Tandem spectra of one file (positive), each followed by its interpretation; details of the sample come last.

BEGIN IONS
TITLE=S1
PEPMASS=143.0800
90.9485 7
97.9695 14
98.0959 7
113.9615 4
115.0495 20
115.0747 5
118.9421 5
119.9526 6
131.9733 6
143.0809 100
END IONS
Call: Precursor loses C2H4 to 115.0495. By mass alone: 115.0495 C4H7N2O2+. Elutes at 0.5 min.

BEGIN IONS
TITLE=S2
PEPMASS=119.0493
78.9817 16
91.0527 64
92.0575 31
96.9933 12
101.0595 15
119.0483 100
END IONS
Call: The ion is C8H7O+. A better scan would help confirm this. Elutes at 0.6 min.

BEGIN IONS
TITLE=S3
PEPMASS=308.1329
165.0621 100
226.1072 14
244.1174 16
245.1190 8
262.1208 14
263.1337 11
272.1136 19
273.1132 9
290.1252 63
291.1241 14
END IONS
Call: Likely formula C12H21NO8 ([M+H]+, ion C12H22NO8+). A better scan would help confirm this. Confidence 0.72. Elutes at 0.7 min.
Annotated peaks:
  272.1136 C12H18NO6+ loss of 2 H2O
  244.1174 C11H18NO5+ loss of CH2O2 + H2O
  226.1072 C11H16NO4+ loss of CH6O4

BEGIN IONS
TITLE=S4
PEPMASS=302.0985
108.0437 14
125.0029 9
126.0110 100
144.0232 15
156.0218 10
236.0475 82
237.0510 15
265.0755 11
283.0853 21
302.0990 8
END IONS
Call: Not annotated. Elutes at 2.0 min.

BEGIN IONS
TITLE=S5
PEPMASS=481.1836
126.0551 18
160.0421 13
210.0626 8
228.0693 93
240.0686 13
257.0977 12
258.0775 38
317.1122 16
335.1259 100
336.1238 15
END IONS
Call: Precursor loses C6H10O4 to 335.1259. By mass alone: 126.0551 C6H8NO2+. Elutes at 2.1 min.

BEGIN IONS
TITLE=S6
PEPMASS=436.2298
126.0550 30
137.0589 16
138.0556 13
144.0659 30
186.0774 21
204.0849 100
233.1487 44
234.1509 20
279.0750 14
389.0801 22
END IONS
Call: By mass alone: 144.0659 C6H10NO3+, 126.0550 C6H8NO2+. Elutes at 2.1 min.

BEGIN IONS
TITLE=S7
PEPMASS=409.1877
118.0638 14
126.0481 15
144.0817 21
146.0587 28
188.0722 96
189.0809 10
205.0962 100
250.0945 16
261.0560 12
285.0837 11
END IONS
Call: The ion is C22H25N4O4+. Elutes at 2.1 min.

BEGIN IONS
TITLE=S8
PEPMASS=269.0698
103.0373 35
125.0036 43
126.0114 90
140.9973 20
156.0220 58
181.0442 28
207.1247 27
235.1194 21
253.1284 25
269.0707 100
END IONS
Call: Formula candidates: C10H13N4O3S+ (score 0.19, explains 50%). Elutes at 2.2 min.

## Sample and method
Organism or sample type: Homo sapiens
Acquired on: maXis impact HD
Method: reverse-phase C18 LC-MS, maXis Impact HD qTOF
Material: stool (fecal swab)
Extract: 90% ethanol-water
Data set: American Gut Phase 1 - Metabolomics
Tags: human, stool, fecal, metabolome
